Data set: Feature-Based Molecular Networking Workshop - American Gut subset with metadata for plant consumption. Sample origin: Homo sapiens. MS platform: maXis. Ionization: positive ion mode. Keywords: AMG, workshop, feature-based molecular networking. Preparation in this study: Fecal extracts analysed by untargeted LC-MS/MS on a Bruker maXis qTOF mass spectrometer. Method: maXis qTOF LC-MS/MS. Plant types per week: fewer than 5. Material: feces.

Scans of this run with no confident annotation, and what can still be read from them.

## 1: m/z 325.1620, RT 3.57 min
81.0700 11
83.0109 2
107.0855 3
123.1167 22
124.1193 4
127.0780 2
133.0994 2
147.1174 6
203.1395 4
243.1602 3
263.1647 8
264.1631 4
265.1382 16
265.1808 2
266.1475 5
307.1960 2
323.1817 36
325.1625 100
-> By mass alone: 147.1174 C11H15+, 123.1167 C9H15+, 81.0700 C6H9+. No formula scored well. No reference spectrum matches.

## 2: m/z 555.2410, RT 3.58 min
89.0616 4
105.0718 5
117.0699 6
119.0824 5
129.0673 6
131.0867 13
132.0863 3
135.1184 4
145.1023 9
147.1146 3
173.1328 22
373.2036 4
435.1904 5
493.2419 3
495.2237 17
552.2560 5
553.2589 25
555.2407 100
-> By mass alone: 173.1328 C13H17+, 145.1023 C11H13+, 131.0867 C10H11+. No formula scored well. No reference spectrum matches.

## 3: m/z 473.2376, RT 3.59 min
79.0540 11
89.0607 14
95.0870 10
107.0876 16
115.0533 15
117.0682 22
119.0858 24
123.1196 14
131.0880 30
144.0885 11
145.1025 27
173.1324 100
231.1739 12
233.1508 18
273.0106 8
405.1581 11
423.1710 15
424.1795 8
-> Best ion formula, uncertain: C23H37O10+.

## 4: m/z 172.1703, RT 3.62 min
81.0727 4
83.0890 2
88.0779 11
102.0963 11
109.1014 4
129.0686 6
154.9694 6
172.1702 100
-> Composition C10H22NO+; not identified further.

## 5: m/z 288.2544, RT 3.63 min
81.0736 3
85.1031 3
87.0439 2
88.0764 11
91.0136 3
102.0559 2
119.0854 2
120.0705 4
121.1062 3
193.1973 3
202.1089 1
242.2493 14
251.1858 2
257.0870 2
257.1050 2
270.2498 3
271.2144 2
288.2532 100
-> Precursor loses CH2O2 to 242.2493. Likely formula C16H33NO3 ([M+H]+, ion C16H34NO3+).

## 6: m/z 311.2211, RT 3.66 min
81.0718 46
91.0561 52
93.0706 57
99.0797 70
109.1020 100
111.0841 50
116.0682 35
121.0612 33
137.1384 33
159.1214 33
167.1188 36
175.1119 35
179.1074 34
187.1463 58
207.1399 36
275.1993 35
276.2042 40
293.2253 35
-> Precursor loses 2 H2O to 275.1993. Best ion formula, uncertain: C18H31O4+. Much of the strong signal is not assigned to this ion.

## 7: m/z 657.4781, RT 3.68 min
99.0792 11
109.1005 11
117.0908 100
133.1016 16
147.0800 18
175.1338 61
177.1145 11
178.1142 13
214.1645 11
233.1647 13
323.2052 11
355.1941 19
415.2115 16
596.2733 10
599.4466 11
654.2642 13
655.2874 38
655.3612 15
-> Best ion formula, uncertain: C33H69O12+. The call may need more than this one scan.
Possible structures for C33H68O12 [M+H]+ (probability): PPG (11), CC(O)COC(C)COC(C)COC(C)COC(C)COC(C)COC(C)COC(C)COC(C)COC(C)COC(C)CO: 52% | other: 48%

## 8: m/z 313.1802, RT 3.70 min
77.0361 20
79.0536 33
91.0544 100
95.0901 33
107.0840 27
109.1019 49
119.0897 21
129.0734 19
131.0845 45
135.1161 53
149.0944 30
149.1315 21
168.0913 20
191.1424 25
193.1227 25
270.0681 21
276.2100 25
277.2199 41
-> Composition C20H25O3+; not identified further. Much of the strong signal is not assigned to this ion.
